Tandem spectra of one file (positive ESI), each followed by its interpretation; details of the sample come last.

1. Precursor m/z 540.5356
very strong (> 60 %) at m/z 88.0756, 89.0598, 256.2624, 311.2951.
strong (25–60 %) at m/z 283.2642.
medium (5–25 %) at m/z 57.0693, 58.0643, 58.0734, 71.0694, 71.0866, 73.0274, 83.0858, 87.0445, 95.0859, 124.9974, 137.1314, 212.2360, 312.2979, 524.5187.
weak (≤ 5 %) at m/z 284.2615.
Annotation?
Tentative composition C34H70NO3+. It comes off at 485 s.
Peak assignments: 311.2951 = C20H39O2+; 283.2642 = C18H35O2+; 256.2624 = C16H34NO+; 212.2360 = C14H30N+; 95.0859 = C7H11+; 88.0756 = C4H10NO+; 87.0445 = C4H7O2+; 83.0858 = C6H11+; 73.0274 = C3H5O2+; 58.0643 = C3H8N+; 57.0693 = C4H9+

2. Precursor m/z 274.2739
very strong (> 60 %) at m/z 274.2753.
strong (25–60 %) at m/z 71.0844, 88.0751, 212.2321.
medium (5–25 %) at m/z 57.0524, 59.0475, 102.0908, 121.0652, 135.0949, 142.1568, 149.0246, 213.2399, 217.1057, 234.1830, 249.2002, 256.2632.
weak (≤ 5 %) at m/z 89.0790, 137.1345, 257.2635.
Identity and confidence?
Composition C16H36NO2+; not identified further. It comes off at 486 s.

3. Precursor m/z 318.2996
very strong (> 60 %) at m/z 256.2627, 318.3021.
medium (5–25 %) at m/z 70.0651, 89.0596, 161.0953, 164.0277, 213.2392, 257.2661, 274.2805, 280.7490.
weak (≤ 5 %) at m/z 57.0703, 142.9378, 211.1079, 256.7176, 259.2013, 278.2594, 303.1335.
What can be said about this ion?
Ion C18H40NO3+, likely [M+H]+ of C18H39NO3; structure open. It comes off at 486 s.
Structure candidates, most likely first: N,N-bis(3-hydroxypropyl)dodecan-1-amine oxide, CCCCCCCCCCCC[N+]([O-])(CCCO)CCCO as [M+H]+: 10%; dodecyl-tris(2-hydroxyethyl)azanium, CCCCCCCCCCCC[N+](CCO)(CCO)CCO as [M]+: 5%; not listed: 85%
Peak assignments: 318.3021 = C18H40NO3+ (precursor); 256.2627 = C16H34NO+; 70.0651 = C4H8N+

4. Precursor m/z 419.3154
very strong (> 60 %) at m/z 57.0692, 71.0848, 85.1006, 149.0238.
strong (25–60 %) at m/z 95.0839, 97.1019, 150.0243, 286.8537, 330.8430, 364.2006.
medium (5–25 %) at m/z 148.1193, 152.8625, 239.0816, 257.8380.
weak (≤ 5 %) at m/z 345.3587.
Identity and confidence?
[M+H]+ of C26H42O4; a weak lead is Maxacalcitol, C=C1C(=CC=C2CCCC3(C)C2CCC3C(C)OCCC(C)(C)O)CC(O)CC1O or something close to it. It comes off at 487 s.
Structure candidates for C26H42O4 [M+H]+, most likely first: Maxacalcitol, C=C1C(=CC=C2CCCC3(C)C2CCC3C(C)OCCC(C)(C)O)CC(O)CC1O: 44%; Diisononyl phthalate, CC(C)CCCCCCOC(=O)c1ccccc1C(=O)OCCCCCCC(C)C: 11%; Dinonyl phthalate, CCCCCCCCCOC(=O)c1ccccc1C(=O)OCCCCCCCCC: 4%; not listed: 41%
Peak assignments: 149.0238 = C8H5O3+; 97.1019 = C7H13+; 85.1006 = C6H13+; 71.0848 = C5H11+; 57.0692 = C4H9+

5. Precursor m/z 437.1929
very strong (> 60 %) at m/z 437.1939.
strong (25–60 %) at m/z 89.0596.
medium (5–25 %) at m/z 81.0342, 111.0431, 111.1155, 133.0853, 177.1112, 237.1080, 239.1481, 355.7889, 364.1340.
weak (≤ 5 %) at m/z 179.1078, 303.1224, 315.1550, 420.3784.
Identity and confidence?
Tentative composition C24H30NaO6+. This scan alone may not settle the call. It comes off at 487 s.
Peak assignments: 437.1939 = C24H30NaO6+ (precursor); 315.1550 = C17H24NaO4+; 239.1481 = C10H23O6+; 111.0431 = C6H7O2+; 81.0342 = C5H5O+

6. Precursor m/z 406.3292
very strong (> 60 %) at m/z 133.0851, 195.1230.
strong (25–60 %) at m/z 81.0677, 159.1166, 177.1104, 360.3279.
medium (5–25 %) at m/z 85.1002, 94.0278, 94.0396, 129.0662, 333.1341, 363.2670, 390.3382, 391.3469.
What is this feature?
By mass alone: 159.1166 C12H15+, 94.0396 C4H4N3+, 85.1002 C6H13+. Formula: undetermined. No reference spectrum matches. It comes off at 488 s.

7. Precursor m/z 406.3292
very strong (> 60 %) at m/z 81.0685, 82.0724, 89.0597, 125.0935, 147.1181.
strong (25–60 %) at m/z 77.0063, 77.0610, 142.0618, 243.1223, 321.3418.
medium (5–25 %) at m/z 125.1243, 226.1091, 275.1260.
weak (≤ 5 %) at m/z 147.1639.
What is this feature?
Tentative composition C23H45NNaO3+. It comes off at 488 s.

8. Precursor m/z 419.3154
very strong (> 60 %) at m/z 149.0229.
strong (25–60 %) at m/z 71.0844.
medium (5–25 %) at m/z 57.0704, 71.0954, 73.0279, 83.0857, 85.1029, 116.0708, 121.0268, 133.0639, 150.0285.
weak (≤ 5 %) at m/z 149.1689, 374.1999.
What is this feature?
Ion C26H43O4+, likely [M+H]+ of C26H42O4; structure open. This scan alone may not settle the call. It comes off at 490 s.
Structure candidates for C26H42O4 [M+H]+, most likely first: Maxacalcitol, C=C1C(=CC=C2CCCC3(C)C2CCC3C(C)OCCC(C)(C)O)CC(O)CC1O: 39%; Diisononyl phthalate, CC(C)CCCCCCOC(=O)c1ccccc1C(=O)OCCCCCCC(C)C: 9%; Bis(3,5,5-trimethylhexyl) phthalate, CC(CCOC(=O)c1ccccc1C(=O)OCCC(C)CC(C)(C)C)CC(C)(C)C: 4%; not listed: 48%
Peak assignments: 149.0229 = C8H5O3+; 133.0639 = C9H9O+; 83.0857 = C6H11+; 73.0279 = C3H5O2+; 57.0704 = C4H9+

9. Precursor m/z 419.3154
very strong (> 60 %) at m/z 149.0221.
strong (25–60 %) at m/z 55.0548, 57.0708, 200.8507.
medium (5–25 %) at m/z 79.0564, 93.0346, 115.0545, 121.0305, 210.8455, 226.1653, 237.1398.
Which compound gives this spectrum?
Ion C26H43O4+, likely [M+H]+ of C26H42O4; structure open. It comes off at 490 s.

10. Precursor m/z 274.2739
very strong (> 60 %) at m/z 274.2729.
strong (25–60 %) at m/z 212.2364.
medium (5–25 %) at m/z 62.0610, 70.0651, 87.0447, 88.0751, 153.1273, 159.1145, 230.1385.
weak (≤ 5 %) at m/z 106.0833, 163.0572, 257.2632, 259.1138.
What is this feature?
Composition C16H36NO2+; not identified further. It comes off at 490 s.
Structure candidates, most likely first: Palmitic acid, CCCCCCCCCCCCCCCC(=O)O as [M+NH4]+: 30%; Ethyl myristate, CCCCCCCCCCCCCC(=O)OCC as [M+NH4]+: 8%; Methyl pentadecanoate, CCCCCCCCCCCCCCC(=O)OC as [M+NH4]+: 6%; Lauryldiethanolamine, CCCCCCCCCCCCN(CCO)CCO as [M+H]+: 4%; not listed: 52%
Peak assignments: 274.2729 = C16H36NO2+ (precursor); 212.2364 = C14H30N+; 88.0751 = C4H10NO+; 87.0447 = C4H7O2+; 70.0651 = C4H8N+

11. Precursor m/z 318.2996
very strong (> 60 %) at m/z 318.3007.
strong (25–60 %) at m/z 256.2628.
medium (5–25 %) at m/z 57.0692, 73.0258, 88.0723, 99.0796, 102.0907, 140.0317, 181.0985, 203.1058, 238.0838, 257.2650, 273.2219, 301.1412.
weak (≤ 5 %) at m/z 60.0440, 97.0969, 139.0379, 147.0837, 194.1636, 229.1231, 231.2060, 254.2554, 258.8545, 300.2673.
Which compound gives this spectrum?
Tentative composition C18H40NO3+. It comes off at 491 s.

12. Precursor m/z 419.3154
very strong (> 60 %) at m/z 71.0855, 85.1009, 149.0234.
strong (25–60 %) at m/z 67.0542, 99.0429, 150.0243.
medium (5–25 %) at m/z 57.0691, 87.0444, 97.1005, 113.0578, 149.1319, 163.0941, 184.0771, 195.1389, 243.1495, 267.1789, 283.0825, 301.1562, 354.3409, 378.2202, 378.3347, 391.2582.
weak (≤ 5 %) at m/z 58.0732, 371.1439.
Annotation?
Ion C26H43O4+, likely [M+H]+ of C26H42O4; structure open. It comes off at 492 s.
Structure candidates for C26H42O4 [M+H]+, most likely first: Maxacalcitol, C=C1C(=CC=C2CCCC3(C)C2CCC3C(C)OCCC(C)(C)O)CC(O)CC1O: 44%; Octyl decyl phthalate, CCCCCCCCCCOC(=O)c1ccccc1C(=O)OCCCCCCCC: 4%; Diisononyl phthalate, CC(C)CCCCCCOC(=O)c1ccccc1C(=O)OCCCCCCC(C)C: 4%; not listed: 48%
Peak assignments: 195.1389 = C12H19O2+; 149.1319 = C11H17+; 149.0234 = C8H5O3+; 97.1005 = C7H13+; 87.0444 = C4H7O2+; 85.1009 = C6H13+; 71.0855 = C5H11+; 67.0542 = C5H7+; 57.0691 = C4H9+

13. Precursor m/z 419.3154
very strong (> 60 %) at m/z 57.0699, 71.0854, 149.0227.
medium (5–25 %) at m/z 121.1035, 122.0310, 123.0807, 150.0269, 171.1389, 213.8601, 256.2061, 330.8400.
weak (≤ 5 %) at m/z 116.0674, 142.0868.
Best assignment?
[M+H]+ of C26H42O4; a weak lead is Diisononyl phthalate, CC(C)CCCCCCOC(=O)c1ccccc1C(=O)OCCCCCCC(C)C or something close to it. It comes off at 492 s.
Structure candidates for C26H42O4 [M+H]+, most likely first: Diisononyl phthalate, CC(C)CCCCCCOC(=O)c1ccccc1C(=O)OCCCCCCC(C)C: 56%; Bis(3,5,5-trimethylhexyl) phthalate, CC(CCOC(=O)c1ccccc1C(=O)OCCC(C)CC(C)(C)C)CC(C)(C)C: 7%; CC(C)CCCCCCCOC(=O)c1ccccc1C(=O)OCCCCCC(C)C: 5%; bis(2,6-dimethylheptyl) benzene-1,2-dicarboxylate, CC(C)CCCC(C)COC(=O)c1ccccc1C(=O)OCC(C)CCCC(C)C: 3%; not listed: 29%
Peak assignments: 149.0227 = C8H5O3+; 123.0807 = C8H11O+; 71.0854 = C5H11+; 57.0699 = C4H9+

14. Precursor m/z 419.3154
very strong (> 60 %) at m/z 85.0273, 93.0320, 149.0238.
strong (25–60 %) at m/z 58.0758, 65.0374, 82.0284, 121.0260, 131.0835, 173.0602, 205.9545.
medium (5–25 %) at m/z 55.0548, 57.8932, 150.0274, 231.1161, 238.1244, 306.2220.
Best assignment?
Ion C26H43O4+, likely [M+H]+ of C26H42O4; structure open. Much of the strong signal is not assigned to this ion. It comes off at 492 s.

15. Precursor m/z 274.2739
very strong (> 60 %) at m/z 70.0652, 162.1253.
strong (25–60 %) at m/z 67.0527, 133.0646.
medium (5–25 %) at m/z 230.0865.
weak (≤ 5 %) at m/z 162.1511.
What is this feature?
Tentative composition C16H36NO2+. It comes off at 493 s.

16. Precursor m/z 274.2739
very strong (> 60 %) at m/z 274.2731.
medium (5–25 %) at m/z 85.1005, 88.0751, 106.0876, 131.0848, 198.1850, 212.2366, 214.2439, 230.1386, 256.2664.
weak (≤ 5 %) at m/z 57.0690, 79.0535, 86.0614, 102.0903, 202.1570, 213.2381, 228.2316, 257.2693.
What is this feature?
[M+H]+ of C16H35NO2; a weak lead is Lauryldiethanolamine, CCCCCCCCCCCCN(CCO)CCO or something close to it. It comes off at 494 s.
Structure candidates, most likely first: Lauryldiethanolamine, CCCCCCCCCCCCN(CCO)CCO as [M+H]+: 54%; Palmitic acid, CCCCCCCCCCCCCCCC(=O)O as [M+NH4]+: 8%; not listed: 38%
Peak assignments: 274.2731 = C16H36NO2+ (precursor); 228.2316 = C14H30NO+; 212.2366 = C14H30N+; 102.0903 = C5H12NO+; 88.0751 = C4H10NO+; 85.1005 = C6H13+; 79.0535 = C6H7+; 57.0690 = C4H9+

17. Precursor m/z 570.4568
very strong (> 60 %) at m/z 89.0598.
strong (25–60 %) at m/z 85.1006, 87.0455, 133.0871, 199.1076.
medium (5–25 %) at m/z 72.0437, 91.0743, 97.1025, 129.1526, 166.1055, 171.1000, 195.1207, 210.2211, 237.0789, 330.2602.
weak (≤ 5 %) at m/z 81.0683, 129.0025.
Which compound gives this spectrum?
Tentative composition C29H64NO9+. It comes off at 495 s.

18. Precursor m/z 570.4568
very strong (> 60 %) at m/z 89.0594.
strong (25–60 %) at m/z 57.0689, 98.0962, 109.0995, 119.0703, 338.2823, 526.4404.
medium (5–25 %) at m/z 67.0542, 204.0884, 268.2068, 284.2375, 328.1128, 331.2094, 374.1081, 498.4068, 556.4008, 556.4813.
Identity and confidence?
By mass alone: 119.0703 C5H11O3+, 98.0962 C6H12N+, 89.0594 C4H9O2+, 67.0542 C5H7+, 57.0689 C4H9+. Formula: undetermined. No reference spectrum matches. It comes off at 496 s.

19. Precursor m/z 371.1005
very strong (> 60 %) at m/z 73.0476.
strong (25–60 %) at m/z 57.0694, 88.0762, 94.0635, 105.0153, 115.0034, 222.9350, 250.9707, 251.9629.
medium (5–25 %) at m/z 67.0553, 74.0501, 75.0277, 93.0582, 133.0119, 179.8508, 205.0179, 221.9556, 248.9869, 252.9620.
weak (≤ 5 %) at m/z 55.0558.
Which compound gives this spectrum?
By mass alone: 115.0034 C4H3O4+, 88.0762 C4H10NO+, 57.0694 C4H9+. Formula: undetermined. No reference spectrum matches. It comes off at 496 s.

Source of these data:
Source: Tunicata
Mass spectrometer: 6545 Q-TOF LC/MS
Preparation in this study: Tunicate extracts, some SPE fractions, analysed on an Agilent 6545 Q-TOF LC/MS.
Material: tunicate
Method: Agilent 6545 Q-TOF LC/MS
Title: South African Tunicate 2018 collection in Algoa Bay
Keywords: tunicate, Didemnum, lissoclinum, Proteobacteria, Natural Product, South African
